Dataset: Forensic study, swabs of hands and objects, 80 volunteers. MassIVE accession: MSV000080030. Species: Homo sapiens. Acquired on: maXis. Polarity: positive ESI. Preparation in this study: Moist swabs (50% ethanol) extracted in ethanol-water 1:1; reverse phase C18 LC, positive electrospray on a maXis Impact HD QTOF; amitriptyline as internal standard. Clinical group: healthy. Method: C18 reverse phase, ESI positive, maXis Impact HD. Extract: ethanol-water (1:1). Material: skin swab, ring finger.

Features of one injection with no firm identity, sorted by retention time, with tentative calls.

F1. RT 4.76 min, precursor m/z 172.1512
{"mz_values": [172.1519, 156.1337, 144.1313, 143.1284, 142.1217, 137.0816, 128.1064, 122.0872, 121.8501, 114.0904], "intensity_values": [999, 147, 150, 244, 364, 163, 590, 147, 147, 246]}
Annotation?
Unknown.

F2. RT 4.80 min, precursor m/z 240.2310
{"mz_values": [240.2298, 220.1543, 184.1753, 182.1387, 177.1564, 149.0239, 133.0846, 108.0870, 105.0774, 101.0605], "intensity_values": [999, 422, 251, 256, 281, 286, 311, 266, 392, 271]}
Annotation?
Ion formula probably C15H30NO+. A better scan would help confirm this.

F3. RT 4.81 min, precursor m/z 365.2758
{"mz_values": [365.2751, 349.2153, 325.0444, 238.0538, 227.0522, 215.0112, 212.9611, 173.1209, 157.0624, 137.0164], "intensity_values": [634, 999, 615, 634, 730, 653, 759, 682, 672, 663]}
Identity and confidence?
Ion formula probably C19H38N2NaO3+. A better scan would help confirm this. Some main peaks are unassigned, so the spectrum may be mixed.

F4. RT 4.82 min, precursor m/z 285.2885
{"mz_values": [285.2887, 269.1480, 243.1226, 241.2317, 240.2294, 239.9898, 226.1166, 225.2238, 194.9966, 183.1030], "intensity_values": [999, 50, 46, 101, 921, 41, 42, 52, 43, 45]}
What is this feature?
Ion formula probably C17H37N2O+. Some main peaks are unassigned, so the spectrum may be mixed.

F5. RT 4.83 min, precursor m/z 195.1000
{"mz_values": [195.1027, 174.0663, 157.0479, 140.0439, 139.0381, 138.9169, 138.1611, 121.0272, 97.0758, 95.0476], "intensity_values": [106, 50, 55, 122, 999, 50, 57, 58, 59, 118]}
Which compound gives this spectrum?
C11H15O3+; most likely C11H14O3 as [M+H]+. No structure assigned. Estimated probability 0.87.
Candidates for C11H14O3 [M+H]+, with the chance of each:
Butyl paraben, CCCCOC(=O)c1ccc(O)cc1 (25%)
Isobutyl 4-hydroxybenzoate, CC(C)COC(=O)c1ccc(O)cc1 (4%)
Ethyl 4-ethoxybenzoate, CCOC(=O)c1ccc(OCC)cc1 (3%)
not listed (68%)
Annotated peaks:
121.0272: C7H5O2+ (loss of C4H10O)
139.0381: C7H7O3+ (loss of C4H8)
195.1027: precursor

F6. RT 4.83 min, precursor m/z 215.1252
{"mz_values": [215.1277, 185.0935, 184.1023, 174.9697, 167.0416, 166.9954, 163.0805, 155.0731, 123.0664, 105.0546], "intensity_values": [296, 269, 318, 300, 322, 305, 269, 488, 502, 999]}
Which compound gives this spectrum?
Fragments with one fitting formula: 105.0546 C4H9O3+.

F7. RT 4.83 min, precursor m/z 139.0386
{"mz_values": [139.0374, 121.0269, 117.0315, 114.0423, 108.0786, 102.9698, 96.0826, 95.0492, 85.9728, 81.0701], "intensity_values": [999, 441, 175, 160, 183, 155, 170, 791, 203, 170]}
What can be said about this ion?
C7H7O3+; most likely C7H6O3 as [M+H]+. No structure assigned.

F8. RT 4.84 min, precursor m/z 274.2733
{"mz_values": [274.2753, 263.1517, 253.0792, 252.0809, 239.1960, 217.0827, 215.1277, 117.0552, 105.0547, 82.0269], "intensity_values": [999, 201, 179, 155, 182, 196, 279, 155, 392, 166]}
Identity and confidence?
Ion formula probably C16H36NO2+. Some main peaks are unassigned, so the spectrum may be mixed.

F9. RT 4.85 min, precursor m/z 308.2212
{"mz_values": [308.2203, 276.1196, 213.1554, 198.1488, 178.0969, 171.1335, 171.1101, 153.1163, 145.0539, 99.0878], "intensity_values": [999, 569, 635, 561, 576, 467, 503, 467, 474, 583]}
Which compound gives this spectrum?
Ion formula probably C18H30NO3+. Some main peaks are unassigned, so the spectrum may be mixed.

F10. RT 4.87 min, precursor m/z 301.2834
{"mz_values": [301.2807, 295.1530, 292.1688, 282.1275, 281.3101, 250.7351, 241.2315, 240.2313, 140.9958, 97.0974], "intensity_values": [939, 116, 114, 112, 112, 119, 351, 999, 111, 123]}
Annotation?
No annotation.

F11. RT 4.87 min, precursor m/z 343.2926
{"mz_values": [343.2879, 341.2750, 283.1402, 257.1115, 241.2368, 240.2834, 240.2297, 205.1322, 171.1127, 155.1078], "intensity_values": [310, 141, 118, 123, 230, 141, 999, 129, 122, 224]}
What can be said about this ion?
Ion formula C19H39N2O3+; adduct and structure open. A better scan would help confirm this. Some main peaks are unassigned, so the spectrum may be mixed.

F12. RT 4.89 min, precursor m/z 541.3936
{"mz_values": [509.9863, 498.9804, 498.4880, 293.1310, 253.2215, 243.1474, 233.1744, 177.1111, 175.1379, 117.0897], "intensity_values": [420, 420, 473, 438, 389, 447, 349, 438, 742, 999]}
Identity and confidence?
Ion formula probably C27H57O10+. Some main peaks are unassigned, so the spectrum may be mixed.

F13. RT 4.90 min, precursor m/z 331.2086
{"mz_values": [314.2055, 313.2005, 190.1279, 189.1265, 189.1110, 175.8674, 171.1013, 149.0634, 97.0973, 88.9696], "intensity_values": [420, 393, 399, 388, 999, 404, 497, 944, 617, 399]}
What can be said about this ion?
Ion formula probably C17H31O6+. A better scan would help confirm this. Some main peaks are unassigned, so the spectrum may be mixed.

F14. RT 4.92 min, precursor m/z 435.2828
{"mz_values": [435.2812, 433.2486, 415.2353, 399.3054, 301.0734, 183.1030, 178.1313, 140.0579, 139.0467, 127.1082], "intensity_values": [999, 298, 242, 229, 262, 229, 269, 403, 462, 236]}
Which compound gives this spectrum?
Ion formula probably C24H39N2O5+. A better scan would help confirm this.

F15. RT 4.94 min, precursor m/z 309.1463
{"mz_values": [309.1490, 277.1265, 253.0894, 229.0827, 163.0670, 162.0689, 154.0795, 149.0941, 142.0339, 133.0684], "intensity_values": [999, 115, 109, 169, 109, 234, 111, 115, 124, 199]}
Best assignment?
Ion formula probably C20H21O3+. A better scan would help confirm this. Some main peaks are unassigned, so the spectrum may be mixed.

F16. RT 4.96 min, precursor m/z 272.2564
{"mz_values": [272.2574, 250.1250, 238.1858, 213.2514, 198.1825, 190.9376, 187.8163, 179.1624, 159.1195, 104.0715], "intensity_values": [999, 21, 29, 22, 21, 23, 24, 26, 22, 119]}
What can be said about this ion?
Ion formula probably C16H34NO2+.

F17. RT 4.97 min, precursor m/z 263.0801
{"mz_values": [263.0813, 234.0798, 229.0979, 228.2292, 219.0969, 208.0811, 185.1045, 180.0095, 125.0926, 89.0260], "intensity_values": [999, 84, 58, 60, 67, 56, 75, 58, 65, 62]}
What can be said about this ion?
Ion formula probably C16H11N2O2+.

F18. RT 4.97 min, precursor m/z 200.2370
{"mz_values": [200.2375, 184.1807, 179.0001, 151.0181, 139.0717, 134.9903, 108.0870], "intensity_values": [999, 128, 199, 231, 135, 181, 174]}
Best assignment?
Ion formula probably C13H30N+.

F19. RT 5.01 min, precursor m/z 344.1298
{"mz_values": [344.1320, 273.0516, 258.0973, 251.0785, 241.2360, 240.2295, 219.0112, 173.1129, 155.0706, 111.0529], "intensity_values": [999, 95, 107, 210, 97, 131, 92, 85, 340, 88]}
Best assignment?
Fragments with one fitting formula: 155.0706 C8H11O3+.

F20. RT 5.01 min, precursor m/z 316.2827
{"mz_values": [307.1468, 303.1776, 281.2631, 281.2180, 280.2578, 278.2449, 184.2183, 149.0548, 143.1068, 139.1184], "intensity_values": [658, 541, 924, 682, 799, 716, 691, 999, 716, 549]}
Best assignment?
Ion formula probably C18H38NO3+. Some main peaks are unassigned, so the spectrum may be mixed.

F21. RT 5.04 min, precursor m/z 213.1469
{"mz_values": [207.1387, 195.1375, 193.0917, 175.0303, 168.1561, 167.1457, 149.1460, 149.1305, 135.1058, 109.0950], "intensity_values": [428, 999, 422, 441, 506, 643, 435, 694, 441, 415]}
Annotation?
Ion formula probably C12H21O3+. Some main peaks are unassigned, so the spectrum may be mixed.

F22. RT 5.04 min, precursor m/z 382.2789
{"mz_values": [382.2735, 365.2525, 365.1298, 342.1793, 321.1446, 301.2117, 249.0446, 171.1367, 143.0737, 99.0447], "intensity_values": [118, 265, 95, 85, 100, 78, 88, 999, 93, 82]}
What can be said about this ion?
C18H40NO7+; most likely C18H36O7 as [M+NH4]+. No structure assigned. A better scan would help confirm this. Estimated probability 0.90.
Candidates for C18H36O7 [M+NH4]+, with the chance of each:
CCCCCCCC(=O)OCCOCCOCCOCCOCCO (42%)
not listed (58%)
Annotated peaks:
99.0447: C5H7O2+
171.1367: C10H19O2+
365.2525: C18H37O7+ (loss of NH3)

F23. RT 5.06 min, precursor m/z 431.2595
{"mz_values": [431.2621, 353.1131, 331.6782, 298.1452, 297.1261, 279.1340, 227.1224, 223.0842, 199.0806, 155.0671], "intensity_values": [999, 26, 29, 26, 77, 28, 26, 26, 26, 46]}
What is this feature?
Ion formula probably C20H40NaO8+. This ion alone may not settle the call.

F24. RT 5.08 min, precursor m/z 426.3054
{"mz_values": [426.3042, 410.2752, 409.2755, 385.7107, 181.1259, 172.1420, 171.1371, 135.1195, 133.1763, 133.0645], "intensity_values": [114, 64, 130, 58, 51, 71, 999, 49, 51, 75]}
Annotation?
C20H44NO8+; most likely C20H40O8 as [M+NH4]+. No structure assigned. Class: Fatty Acyls. A better scan would help confirm this. Estimated probability 0.90.
Candidates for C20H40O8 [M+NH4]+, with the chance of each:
CCCCCCCC(=O)OCCOCCOCCOCCOCCOCCO (26%)
CCCCC(CC)C(=O)OCCOCCOCCOCCOCCOCCO (21%)
not listed (53%)
Annotated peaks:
133.0645: C9H9O+
171.1371: C10H19O2+
409.2755: C20H41O8+ (loss of NH3)
410.2752: C19H40NO8+ (loss of CH4)
426.3042: precursor

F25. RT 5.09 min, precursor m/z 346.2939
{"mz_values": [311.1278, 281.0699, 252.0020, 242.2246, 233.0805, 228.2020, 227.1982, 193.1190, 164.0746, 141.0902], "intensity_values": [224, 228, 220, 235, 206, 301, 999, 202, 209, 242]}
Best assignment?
Ion formula probably C19H40NO4+. Some main peaks are unassigned, so the spectrum may be mixed.

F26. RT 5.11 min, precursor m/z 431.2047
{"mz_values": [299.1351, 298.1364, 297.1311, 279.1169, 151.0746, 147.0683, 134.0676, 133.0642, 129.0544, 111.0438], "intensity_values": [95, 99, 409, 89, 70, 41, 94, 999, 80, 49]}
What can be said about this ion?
C24H31O7+; most likely C24H30O7 as [M+H]+. No structure assigned. Class: Benzene and substituted derivatives. Estimated probability 0.86.
Annotated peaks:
111.0438: C6H7O2+
129.0544: C6H9O3+
133.0642: C9H9O+
151.0746: C9H11O2+
297.1311: C15H21O6+

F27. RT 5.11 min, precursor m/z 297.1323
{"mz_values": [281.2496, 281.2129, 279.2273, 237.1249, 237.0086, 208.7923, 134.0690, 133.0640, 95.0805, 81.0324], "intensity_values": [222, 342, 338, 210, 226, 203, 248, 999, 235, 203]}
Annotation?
Ion formula probably C15H21O6+. A better scan would help confirm this. Some main peaks are unassigned, so the spectrum may be mixed.

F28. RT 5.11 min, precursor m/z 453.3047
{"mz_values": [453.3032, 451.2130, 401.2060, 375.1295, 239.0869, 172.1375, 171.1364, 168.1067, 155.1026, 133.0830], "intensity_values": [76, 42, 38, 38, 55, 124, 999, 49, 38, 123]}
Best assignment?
Ion formula probably C22H45O9+. Estimated probability 0.58.
Annotated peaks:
171.1364: C10H19O2+
453.3032: precursor

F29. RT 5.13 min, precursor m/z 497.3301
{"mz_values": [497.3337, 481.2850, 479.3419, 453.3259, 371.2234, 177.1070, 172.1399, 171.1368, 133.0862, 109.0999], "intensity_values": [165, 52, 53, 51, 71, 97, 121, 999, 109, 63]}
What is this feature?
Ion formula probably C24H49O10+. Class: Fatty Acyls. Estimated probability 0.81.
Annotated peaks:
109.0999: C8H13+
133.0862: C6H13O3+
171.1368: C10H19O2+
497.3337: precursor

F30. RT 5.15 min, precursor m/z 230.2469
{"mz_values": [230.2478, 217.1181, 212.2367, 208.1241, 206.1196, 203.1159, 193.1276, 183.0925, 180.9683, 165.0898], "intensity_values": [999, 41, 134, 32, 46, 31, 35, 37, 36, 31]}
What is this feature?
Ion formula C14H32NO+; adduct and structure open.

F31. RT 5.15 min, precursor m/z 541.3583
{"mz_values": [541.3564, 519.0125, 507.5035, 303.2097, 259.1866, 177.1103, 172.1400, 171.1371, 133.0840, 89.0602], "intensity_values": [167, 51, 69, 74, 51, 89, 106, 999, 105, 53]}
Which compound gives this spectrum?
Ion formula probably C26H53O11+. Estimated probability 0.58.
Candidates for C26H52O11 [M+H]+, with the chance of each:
CCCCCCCC(=O)OCCOCCOCCOCCOCCOCCOCCOCCOCCO (6%)
CCCCC(CC)C(=O)OCCOCCOCCOCCOCCOCCOCCOCCOCCO (4%)
not listed (90%)
Annotated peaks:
89.0602: C4H9O2+
171.1371: C10H19O2+
541.3564: precursor

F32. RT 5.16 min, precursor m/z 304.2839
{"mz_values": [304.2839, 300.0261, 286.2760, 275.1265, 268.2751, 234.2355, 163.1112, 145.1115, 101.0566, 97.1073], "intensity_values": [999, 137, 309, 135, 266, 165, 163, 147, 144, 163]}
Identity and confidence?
Ion formula C17H38NO3+; adduct and structure open. Some main peaks are unassigned, so the spectrum may be mixed.

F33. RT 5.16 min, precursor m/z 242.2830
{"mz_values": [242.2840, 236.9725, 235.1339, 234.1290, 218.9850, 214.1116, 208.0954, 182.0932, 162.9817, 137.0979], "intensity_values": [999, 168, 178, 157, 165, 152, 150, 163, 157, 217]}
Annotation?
Ion formula probably C16H36N+. Some main peaks are unassigned, so the spectrum may be mixed.

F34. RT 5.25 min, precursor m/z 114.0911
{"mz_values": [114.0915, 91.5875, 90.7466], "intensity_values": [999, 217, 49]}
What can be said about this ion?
Ion formula C6H12NO+; adduct and structure open. A better scan would help confirm this.
